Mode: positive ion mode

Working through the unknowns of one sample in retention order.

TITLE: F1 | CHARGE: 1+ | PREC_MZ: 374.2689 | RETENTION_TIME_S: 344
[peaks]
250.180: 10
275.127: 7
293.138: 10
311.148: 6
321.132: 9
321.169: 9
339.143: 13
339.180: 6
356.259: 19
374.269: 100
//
Mass differences fit H2O to 356.259. C23H36NO3+; most likely C23H35NO3 as [M+H]+. No structure assigned.

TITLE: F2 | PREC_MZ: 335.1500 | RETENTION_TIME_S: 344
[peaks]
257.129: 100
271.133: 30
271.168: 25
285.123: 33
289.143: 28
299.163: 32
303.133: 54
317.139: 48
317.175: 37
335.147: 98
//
Mass differences fit H2O to 317.139, CH2O2 to 289.143. The ion is C18H23O6+.

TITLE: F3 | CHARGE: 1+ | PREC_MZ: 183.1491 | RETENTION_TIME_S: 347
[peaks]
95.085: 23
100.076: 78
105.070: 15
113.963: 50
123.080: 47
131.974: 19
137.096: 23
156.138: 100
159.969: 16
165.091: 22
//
Mass differences fit HCN to 156.138. C10H19N2O+; most likely C10H18N2O as [M+H]+. No structure assigned.

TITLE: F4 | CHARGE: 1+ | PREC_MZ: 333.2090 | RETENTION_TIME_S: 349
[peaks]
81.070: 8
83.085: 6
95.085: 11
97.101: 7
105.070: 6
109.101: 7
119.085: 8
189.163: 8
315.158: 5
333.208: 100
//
Low-mass fragments fit 119.085 C9H11+, 109.101 C8H13+, 105.070 C8H9+, 97.101 C7H13+, 95.085 C7H11+, 83.085 C6H11+, 81.070 C6H9+. Tentative formulas, best first: C17H33O4S+ 0.86; C20H30ClN2+ 0.14. The first would be C17H32O4S as [M+H]+. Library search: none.

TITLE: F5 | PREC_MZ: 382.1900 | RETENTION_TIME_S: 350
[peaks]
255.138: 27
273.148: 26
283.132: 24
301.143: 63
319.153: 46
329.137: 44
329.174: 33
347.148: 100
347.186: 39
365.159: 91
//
Reads as metal adduct ion.

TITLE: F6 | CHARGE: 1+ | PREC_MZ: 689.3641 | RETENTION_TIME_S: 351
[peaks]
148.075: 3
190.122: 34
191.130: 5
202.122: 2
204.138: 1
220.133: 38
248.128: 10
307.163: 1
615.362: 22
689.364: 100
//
Mass differences fit C2H2O3 to 615.362. Tentative formulas, best first: C36H53N2O11+ 0.25. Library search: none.

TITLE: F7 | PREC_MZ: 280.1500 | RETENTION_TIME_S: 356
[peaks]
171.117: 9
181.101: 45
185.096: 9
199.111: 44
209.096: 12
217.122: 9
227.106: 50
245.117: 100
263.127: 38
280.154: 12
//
No formula scored well. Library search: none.

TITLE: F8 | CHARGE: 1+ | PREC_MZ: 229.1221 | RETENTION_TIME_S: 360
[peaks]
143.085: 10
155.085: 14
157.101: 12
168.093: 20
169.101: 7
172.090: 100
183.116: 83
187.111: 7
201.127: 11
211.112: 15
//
Mass differences fit H2O to 211.112, CO to 201.127, CH2O2 to 183.116. The ion is C15H17O2+.

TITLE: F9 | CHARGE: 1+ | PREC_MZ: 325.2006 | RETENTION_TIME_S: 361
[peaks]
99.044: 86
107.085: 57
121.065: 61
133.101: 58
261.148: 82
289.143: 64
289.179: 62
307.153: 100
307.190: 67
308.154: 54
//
Mass differences fit H2O to 307.190, 2 H2O to 289.179. Tentative composition C18H29O5+. The call may need more than this one scan.

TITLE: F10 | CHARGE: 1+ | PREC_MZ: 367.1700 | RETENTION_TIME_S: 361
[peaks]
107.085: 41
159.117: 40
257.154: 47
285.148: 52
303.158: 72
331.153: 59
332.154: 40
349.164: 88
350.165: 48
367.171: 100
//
Low-mass fragments fit 159.117 C12H15+, 107.085 C8H11+. No formula scored well. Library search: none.

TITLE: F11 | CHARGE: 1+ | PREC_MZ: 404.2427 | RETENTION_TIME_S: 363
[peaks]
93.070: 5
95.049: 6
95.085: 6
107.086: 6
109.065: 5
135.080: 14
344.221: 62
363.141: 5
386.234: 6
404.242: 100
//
Mass differences fit C2H4O2 to 344.221. C23H34NO5+; most likely C23H33NO5 as [M+H]+. No structure assigned.

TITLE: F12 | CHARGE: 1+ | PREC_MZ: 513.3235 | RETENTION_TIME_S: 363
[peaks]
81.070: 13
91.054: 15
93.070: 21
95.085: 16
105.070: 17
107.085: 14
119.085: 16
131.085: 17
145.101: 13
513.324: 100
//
Low-mass fragments fit 131.085 C10H11+, 119.085 C9H11+, 107.085 C8H11+, 105.070 C8H9+, 95.085 C7H11+, 93.070 C7H9+, 91.054 C7H7+, 81.070 C6H9+. Commonly read as 91.054 (benzyl or tropylium), though other structures fit. Tentative formulas, best first: C28H49O6S+ 0.81. The first would be C28H48O6S as [M+H]+. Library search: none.

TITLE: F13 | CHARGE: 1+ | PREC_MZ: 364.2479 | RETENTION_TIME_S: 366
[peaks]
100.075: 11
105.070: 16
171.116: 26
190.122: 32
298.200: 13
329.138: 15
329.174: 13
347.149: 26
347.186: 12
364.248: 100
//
Tentative composition C21H34NO4+.

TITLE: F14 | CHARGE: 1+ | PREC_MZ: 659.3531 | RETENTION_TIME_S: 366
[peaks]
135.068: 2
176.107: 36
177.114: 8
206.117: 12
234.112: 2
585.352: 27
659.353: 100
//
Mass differences fit C2H2O3 to 585.352. Tentative formulas, best first: C35H51N2O10+ 0.32. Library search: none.

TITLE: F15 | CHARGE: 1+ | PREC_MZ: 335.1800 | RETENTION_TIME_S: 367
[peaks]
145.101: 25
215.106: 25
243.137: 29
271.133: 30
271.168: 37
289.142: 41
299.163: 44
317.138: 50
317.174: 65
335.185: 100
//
Reads as calcium adduct ion (CaC14H33NO3S+).

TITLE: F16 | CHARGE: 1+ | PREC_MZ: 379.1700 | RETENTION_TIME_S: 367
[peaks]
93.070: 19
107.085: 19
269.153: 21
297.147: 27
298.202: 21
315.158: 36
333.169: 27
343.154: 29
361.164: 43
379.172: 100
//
Low-mass fragments fit 107.085 C8H11+, 93.070 C7H9+. No formula scored well. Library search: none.

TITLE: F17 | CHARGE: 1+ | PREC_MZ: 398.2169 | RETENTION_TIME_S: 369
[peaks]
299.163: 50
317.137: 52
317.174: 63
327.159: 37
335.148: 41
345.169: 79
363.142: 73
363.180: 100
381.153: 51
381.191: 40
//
Mass differences fit NH3 to 381.191, H2O + NH3 to 363.180. No formula scored well. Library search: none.

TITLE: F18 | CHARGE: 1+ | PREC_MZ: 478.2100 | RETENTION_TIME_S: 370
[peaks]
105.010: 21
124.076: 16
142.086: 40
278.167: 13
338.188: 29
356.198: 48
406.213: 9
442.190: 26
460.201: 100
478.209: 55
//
Low-mass fragments fit 142.086 C7H12NO2+, 124.076 C7H10NO+. No formula scored well. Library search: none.

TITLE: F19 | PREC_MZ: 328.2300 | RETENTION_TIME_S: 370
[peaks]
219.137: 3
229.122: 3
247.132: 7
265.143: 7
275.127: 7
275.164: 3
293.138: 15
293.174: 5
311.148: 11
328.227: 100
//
No formula scored well. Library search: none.

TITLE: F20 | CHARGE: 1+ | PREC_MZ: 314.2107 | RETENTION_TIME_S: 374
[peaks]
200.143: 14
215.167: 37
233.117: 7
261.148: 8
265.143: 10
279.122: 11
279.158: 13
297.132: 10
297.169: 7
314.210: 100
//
The ion is C20H28NO2+.

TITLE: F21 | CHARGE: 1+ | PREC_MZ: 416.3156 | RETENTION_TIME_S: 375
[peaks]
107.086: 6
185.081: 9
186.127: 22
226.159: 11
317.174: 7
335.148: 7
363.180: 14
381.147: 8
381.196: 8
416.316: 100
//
Tentative composition C26H42NO3+. This scan alone may not settle the call.

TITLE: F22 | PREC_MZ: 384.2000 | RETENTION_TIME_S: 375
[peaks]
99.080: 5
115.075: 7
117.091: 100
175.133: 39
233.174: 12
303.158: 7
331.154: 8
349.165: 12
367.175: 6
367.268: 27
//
C19H30NO7+; most likely C19H26O7 as [M+NH4]+. No structure assigned.

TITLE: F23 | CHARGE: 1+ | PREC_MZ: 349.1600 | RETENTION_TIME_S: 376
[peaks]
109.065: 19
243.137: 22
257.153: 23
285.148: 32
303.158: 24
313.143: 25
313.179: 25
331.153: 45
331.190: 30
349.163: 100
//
Reads as calcium adduct ion (CaC14H31NO4S+).

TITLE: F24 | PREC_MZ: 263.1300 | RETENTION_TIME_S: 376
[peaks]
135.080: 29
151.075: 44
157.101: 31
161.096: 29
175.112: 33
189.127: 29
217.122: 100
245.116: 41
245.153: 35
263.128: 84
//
Tentative composition C15H19O4+.

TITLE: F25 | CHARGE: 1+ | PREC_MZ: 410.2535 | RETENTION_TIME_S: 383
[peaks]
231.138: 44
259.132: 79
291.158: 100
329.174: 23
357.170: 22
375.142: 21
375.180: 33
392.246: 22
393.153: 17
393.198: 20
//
Tentative formulas, best first: C22H36NO6+ 0.68. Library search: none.

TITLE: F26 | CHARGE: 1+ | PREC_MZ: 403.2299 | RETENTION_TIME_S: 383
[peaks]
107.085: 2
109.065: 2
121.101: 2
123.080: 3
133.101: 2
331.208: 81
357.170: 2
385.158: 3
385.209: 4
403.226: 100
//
Tentative formulas, best first: C24H35O3S+ 0.62. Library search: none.

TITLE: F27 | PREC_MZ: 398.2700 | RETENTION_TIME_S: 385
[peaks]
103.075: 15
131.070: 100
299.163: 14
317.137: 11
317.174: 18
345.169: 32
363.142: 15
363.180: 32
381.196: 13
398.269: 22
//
Low-mass fragments fit 131.070 C6H11O3+, 103.075 C5H11O2+. No formula scored well. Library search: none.

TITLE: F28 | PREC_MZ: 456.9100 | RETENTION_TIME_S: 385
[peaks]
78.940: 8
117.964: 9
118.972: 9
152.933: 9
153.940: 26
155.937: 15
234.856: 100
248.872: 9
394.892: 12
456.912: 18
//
Reads as inorganic or metal-containing ion.

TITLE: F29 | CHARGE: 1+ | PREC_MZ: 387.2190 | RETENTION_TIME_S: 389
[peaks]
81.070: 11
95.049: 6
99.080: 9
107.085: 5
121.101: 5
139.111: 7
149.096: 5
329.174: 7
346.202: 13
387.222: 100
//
Low-mass fragments fit 149.096 C10H13O+, 139.111 C9H15O+, 107.085 C8H11+, 99.080 C6H11O+, 95.049 C6H7O+, 81.070 C6H9+. No formula scored well. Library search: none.

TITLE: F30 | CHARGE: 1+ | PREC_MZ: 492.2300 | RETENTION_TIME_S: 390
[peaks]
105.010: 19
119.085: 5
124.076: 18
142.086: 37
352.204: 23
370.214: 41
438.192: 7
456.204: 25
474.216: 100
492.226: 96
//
Low-mass fragments fit 142.086 C7H12NO2+, 124.076 C7H10NO+, 119.085 C9H11+. No formula scored well. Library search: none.

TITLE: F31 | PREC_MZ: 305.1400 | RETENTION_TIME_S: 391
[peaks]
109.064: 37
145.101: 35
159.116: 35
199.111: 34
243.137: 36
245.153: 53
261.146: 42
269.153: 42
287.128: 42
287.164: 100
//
Mass differences fit H2O to 287.128. Low-mass fragments fit 159.116 C12H15+, 109.064 C7H9O+. No formula scored well. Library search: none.

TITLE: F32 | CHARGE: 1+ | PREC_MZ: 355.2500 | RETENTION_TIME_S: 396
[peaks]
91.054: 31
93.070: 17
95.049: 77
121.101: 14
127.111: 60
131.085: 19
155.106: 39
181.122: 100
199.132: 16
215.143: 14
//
Low-mass fragments fit 155.106 C9H15O2+, 131.085 C10H11+, 127.111 C8H15O+, 95.049 C6H7O+, 93.070 C7H9+, 91.054 C7H7+. Commonly read as 91.054 (benzyl or tropylium), though other structures fit. Tentative formulas, best first: C19H36N2O2P+ 0.08. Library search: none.

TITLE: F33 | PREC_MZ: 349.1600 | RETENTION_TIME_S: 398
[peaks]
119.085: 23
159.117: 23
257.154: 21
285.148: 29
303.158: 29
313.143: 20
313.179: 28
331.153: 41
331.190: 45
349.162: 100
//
Reads as calcium adduct ion (CaC14H31NO4S+).

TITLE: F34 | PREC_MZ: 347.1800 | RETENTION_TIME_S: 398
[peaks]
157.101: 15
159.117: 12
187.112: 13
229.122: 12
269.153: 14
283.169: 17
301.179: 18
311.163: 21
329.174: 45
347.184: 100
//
Reads as calcium adduct ion (CaC15H33NO3S+).
